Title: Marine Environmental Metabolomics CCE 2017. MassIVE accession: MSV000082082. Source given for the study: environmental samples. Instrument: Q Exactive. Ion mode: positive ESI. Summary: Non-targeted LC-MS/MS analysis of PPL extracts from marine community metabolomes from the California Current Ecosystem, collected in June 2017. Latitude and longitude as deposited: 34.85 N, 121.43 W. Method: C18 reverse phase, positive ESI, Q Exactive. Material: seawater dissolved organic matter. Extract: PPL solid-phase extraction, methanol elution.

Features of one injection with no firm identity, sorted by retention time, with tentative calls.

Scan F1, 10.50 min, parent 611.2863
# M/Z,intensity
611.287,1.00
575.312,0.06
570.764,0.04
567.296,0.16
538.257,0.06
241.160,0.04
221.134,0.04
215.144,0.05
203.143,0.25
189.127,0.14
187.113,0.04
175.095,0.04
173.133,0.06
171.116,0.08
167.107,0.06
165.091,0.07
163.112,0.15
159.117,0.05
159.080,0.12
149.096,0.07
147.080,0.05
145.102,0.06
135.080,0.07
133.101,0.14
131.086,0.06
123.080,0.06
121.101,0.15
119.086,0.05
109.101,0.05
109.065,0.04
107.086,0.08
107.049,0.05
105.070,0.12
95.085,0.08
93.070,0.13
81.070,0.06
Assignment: Low-mass fragments fit 173.133 C13H17+, 171.116 C13H15+, 167.107 C10H15O2+, 165.091 C10H13O2+, 163.112 C11H15O+, 159.117 C12H15+, 149.096 C10H13O+, 135.080 C9H11O+, 133.101 C10H13+, 131.086 C10H11+, 123.080 C8H11O+, 121.101 C9H13+, 119.086 C9H11+, 109.101 C8H13+, 109.065 C7H9O+, 107.086 C8H11+, 107.049 C7H7O+, 105.070 C8H9+, 95.085 C7H11+, 93.070 C7H9+, 81.070 C6H9+.

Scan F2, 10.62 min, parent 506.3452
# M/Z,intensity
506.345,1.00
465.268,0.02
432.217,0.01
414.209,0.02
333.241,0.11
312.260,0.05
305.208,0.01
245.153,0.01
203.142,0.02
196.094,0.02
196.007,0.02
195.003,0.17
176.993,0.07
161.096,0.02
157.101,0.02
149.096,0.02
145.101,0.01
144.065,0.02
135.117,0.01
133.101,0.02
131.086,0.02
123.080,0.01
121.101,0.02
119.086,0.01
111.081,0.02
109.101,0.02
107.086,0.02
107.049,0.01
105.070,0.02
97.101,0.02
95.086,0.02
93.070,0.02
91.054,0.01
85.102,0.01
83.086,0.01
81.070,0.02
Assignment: Low-mass fragments fit 149.096 C10H13O+, 144.065 C6H10NO3+, 135.117 C10H15+, 131.086 C10H11+, 123.080 C8H11O+, 119.086 C9H11+, 111.081 C7H11O+, 109.101 C8H13+, 107.086 C8H11+, 107.049 C7H7O+, 105.070 C8H9+, 97.101 C7H13+, 95.086 C7H11+, 93.070 C7H9+, 91.054 C7H7+, 85.102 C6H13+, 83.086 C6H11+, 81.070 C6H9+.

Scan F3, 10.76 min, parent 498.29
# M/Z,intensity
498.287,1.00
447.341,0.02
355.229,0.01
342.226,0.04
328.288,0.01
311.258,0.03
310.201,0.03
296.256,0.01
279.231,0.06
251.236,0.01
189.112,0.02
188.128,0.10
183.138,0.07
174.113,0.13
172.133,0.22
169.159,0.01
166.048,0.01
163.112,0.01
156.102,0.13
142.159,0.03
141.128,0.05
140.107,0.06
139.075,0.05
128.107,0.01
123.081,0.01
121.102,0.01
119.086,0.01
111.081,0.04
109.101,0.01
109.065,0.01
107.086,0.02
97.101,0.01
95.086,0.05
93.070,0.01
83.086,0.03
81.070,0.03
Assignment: Low-mass fragments fit 174.113 C8H16NO3+, 172.133 C9H18NO2+, 156.102 C8H14NO2+, 142.159 C9H20N+, 141.128 C9H17O+, 140.107 C8H14NO+, 121.102 C9H13+, 119.086 C9H11+, 111.081 C7H11O+, 109.101 C8H13+, 107.086 C8H11+, 97.101 C7H13+, 95.086 C7H11+, 83.086 C6H11+, 81.070 C6H9+.

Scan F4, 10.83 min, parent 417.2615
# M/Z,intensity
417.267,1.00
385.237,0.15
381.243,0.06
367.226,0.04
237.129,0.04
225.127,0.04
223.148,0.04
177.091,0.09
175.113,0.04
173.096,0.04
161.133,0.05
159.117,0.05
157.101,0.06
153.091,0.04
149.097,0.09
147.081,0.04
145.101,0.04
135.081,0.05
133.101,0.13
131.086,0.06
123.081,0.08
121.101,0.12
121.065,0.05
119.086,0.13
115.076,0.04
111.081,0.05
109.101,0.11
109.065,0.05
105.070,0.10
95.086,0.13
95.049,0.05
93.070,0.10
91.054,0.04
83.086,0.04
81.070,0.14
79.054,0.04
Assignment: Low-mass fragments fit 161.133 C12H17+, 159.117 C12H15+, 153.091 C9H13O2+, 135.081 C9H11O+, 133.101 C10H13+, 131.086 C10H11+, 123.081 C8H11O+, 121.101 C9H13+, 121.065 C8H9O+, 119.086 C9H11+, 111.081 C7H11O+, 109.101 C8H13+, 109.065 C7H9O+, 105.070 C8H9+, 95.086 C7H11+, 95.049 C6H7O+, 93.070 C7H9+, 91.054 C7H7+, 83.086 C6H11+, 81.070 C6H9+, 79.054 C6H7+. Commonly read as 91.054 (benzyl or tropylium), though other structures fit.
